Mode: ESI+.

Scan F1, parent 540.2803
353.1385 = 100.0; 283.0970 = 83.2 <C17H15O4+>; 237.0917 = 82.6 <C16H13O2+>; 325.1450 = 81.7; 100.0758 = 80.2; 335.1279 = 77.9; 89.0598 = 73.3 <C4H9O2+>; 339.1230 = 65.1; 135.1016 = 59.5 <C6H15O3+>; 279.1393 = 58.5; 133.1011 = 54.3 <C10H13+>; 117.0910 = 53.5 <C6H13O2+>; 99.0442 = 53.0 <C5H7O2+>; 119.0858 = 52.4 <C9H11+>; 109.0651 = 44.8 <C7H9O+>; 95.0855 = 43.7 <C7H11+>; 107.0855 = 43.1 <C8H11+>; 307.1324 = 42.9; 93.0700 = 41.8 <C7H9+>; 145.1014 = 40.2 <C11H13+>; 165.0915 = 40.1 <C10H13O2+>; 121.1016 = 38.7 <C9H13+>; 121.0649 = 38.4 <C8H9O+>; 95.0494 = 38.2 <C6H7O+>; 139.0756 = 36.9 <C8H11O2+>; 157.1014 = 35.2 <C12H13+>; 123.0806 = 34.7 <C8H11O+>; 187.1118 = 34.3 <C13H15O+>
-> Best ion formula, uncertain: C27H42NO10+. Observed at 7.9 min.

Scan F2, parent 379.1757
379.1762 = 100.0 <C20H27O7+ (precursor)>; 301.1451 = 75.0; 255.1382 = 62.3 <C17H19O2+>; 361.1656 = 60.8 <C20H25O6+>; 362.1652 = 58.4; 157.1015 = 57.1 <C12H13+>; 241.1229 = 55.3 <C16H17O2+>; 361.2033 = 52.9; 171.1169 = 50.2 <C13H15+>; 315.1605 = 49.8; 319.1555 = 48.8; 343.1920 = 48.2; 199.1124 = 45.4 <C14H15O+>; 283.1345 = 45.3; 213.1279 = 45.0 <C15H17O+>; 259.1336 = 42.7 <C16H19O3+>; 227.1435 = 42.3 <C16H19O+>; 133.1012 = 41.5 <C10H13+>; 123.0806 = 41.5 <C8H11O+>; 145.1014 = 40.9 <C11H13+>; 107.0857 = 40.5 <C8H11+>; 347.1515 = 40.2; 119.0858 = 40.0 <C9H11+>; 333.1713 = 39.8; 159.1171 = 39.2 <C12H15+>; 343.1549 = 39.2 <C20H23O5+>; 269.1547 = 39.1 <C18H21O2+>; 273.1500 = 39.0
-> C20H27O7+; most likely C20H26O7 as [M+H]+. No structure assigned. Observed at 7.5 min.

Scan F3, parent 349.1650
331.1912 = 100.0; 253.1226 = 83.9 <C17H17O2+>; 313.1437 = 71.8 <C19H21O4+>; 281.1176 = 71.8 <C18H17O3+>; 349.1642 = 69.2 <C19H25O6+ (precursor)>; 237.0914 = 64.5 <C16H13O2+>; 271.1333 = 57.4 <C17H19O3+>; 285.1492 = 57.3 <C18H21O3+>; 331.1542 = 48.6 <C19H23O5+>; 243.1383 = 48.6 <C16H19O2+>; 313.1805 = 47.4; 285.1851 = 45.5; 211.1122 = 45.4 <C15H15O+>; 107.0856 = 44.9 <C8H11+>; 263.1070 = 43.9 <C18H15O2+>; 229.1227 = 43.4 <C15H17O2+>; 119.0857 = 42.8 <C9H11+>; 165.0911 = 42.3 <C10H13O2+>; 303.1963 = 40.7; 145.1014 = 40.6 <C11H13+>; 257.1545 = 40.5 <C17H21O2+>; 105.0699 = 39.3 <C8H9+>; 303.1594 = 38.9 <C18H23O4+>; 235.1131 = 38.6; 157.1014 = 38.5 <C12H13+>; 133.1012 = 37.8 <C10H13+>; 183.1167 = 37.3 <C14H15+>; 197.1325 = 36.8 <C15H17+>
-> C19H25O6+; most likely C19H24O6 as [M+H]+. No structure assigned. Observed at 7.9 min.

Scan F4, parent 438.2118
420.2408 = 100.0; 403.1764 = 93.8 <C22H27O7+>; 421.1829 = 74.1; 343.1552 = 51.6 <C20H23O5+>; 403.2154 = 50.3; 389.1608 = 47.9 <C21H25O7+>; 371.1502 = 45.1 <C21H23O6+>; 375.1807 = 44.4 <C21H27O6+>; 385.2032 = 42.8; 325.1447 = 40.1 <C20H21O4+>; 357.1709 = 39.0 <C21H25O5+>; 385.1649 = 38.1 <C22H25O6+>; 297.1501 = 35.0; 197.0968 = 31.1 <C14H13O+>; 361.1659 = 30.4 <C20H25O6+>; 107.0855 = 30.0 <C8H11+>; 283.1344 = 29.8; 315.1607 = 28.8; 145.1014 = 28.7 <C11H13+>; 143.0858 = 28.4 <C11H11+>; 353.1398 = 28.0; 357.2079 = 27.4; 343.1920 = 27.2; 206.1178 = 26.9 <C12H16NO2+>; 119.0857 = 26.3 <C9H11+>; 159.0806 = 25.2 <C11H11O+>; 133.1012 = 25.0 <C10H13+>; 301.1448 = 24.5
-> Ion formula C22H32NO8+; adduct and structure open. Observed at 7.7 min.

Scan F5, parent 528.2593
223.0757 = 100.0 <C15H11O2+>; 421.1806 = 18.6; 439.1911 = 17.1 <C29H27O4+>; 457.2012 = 16.6 <C29H29O5+>; 225.0916 = 12.4 <C15H13O2+>; 159.0806 = 9.6 <C11H11O+>; 403.1698 = 9.0; 253.1229 = 7.5 <C17H17O2+>; 197.0963 = 6.2 <C14H13O+>; 195.0808 = 6.0 <C14H11O+>; 263.1070 = 5.9 <C18H15O2+>; 393.1857 = 5.8 <C28H25O2+>; 475.2115 = 5.1 <C29H31O6+>; 171.0806 = 5.1 <C12H11O+>; 143.0856 = 5.0 <C11H11+>; 171.1170 = 4.7 <C13H15+>; 411.1953 = 4.6 <C28H27O3+>; 179.0858 = 4.2 <C14H11+>; 131.0857 = 4.1 <C10H11+>; 169.1011 = 3.7; 281.1173 = 3.6; 209.0966 = 3.4; 129.0700 = 3.3; 229.1229 = 3.3; 211.1124 = 2.9; 235.1131 = 2.7; 243.1012 = 2.6; 227.1078 = 2.5
-> C29H38NO8+; most likely C29H34O8 as [M+NH4]+. No structure assigned. Observed at 8.2 min.

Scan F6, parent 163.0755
105.0336 = 100.0 <C7H5O+>; 163.0755 = 34.4 <C10H11O2+ (precursor)>; 95.0493 = 4.0; 133.0285 = 3.0; 135.0442 = 2.7; 91.0544 = 2.0
-> Ion formula C10H11O2+; adduct and structure open. A better scan would help confirm this. Observed at 7.5 min.

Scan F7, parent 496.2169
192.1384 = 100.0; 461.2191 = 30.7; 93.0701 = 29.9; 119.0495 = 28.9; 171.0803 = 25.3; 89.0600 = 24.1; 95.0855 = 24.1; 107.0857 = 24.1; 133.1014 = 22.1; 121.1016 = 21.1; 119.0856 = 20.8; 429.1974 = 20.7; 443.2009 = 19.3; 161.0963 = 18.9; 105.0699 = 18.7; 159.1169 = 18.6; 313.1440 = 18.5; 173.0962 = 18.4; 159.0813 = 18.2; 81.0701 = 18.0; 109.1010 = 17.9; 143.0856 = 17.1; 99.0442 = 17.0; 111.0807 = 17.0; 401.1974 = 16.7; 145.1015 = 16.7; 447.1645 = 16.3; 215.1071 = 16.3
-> Low-mass fragments fit 171.0803 C12H11O+, 159.1169 C12H15+, 145.1015 C11H13+, 143.0856 C11H11+, 133.1014 C10H13+, 121.1016 C9H13+, 119.0856 C9H11+, 111.0807 C7H11O+, 109.1010 C8H13+, 107.0857 C8H11+, 105.0699 C8H9+, 99.0442 C5H7O2+, 95.0855 C7H11+, 93.0701 C7H9+, 89.0600 C4H9O2+, 81.0701 C6H9+. Tentative formulas, best first: C28H34NO5S+ (score 0.11, explains 91%). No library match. Observed at 8.0 min.

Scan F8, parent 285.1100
285.1102 = 100.0 <C15H18NaO4+ (precursor)>; 133.1013 = 19.9 <C10H13+>; 151.1120 = 11.7 <C10H15O+>; 93.0700 = 10.4 <C7H9+>; 81.0701 = 5.9 <C6H9+>; 135.1170 = 5.6 <C10H15+>; 107.0857 = 5.6 <C8H11+>; 105.0700 = 5.1 <C8H9+>; 109.1014 = 4.1 <C8H13+>; 123.1170 = 3.9 <C9H15+>; 99.0805 = 3.8 <C6H11O+>; 239.1071 = 3.6; 250.1525 = 3.4; 91.0544 = 3.2 <C7H7+>; 125.0963 = 2.9 <C8H13O+>; 211.1128 = 2.9 <C15H15O+>; 95.0856 = 2.9 <C7H11+>; 257.1173 = 2.9; 119.0857 = 2.6 <C9H11+>; 193.0858 = 2.3 <C11H13O3+>; 165.0910 = 2.3 <C10H13O2+>; 121.1012 = 2.1 <C9H13+>; 109.0650 = 2.1 <C7H9O+>; 79.0544 = 2.0 <C6H7+>; 267.1969 = 1.9; 153.1279 = 1.8; 207.1377 = 1.8; 97.0648 = 1.8 <C6H9O+>
-> C15H18NaO4+; most likely C15H18O4 as [M+Na]+. No structure assigned. This ion alone may not settle the call. Observed at 8.2 min.

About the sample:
Source given for the study: environmental samples
Mass spectrometer: Q Exactive
Study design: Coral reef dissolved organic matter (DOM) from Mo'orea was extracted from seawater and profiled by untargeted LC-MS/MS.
Method: Q Exactive LC-MS/MS, PPL extract
Setting: coral reef, Mo'orea
Material: seawater DOM (PPL extract)
Dataset: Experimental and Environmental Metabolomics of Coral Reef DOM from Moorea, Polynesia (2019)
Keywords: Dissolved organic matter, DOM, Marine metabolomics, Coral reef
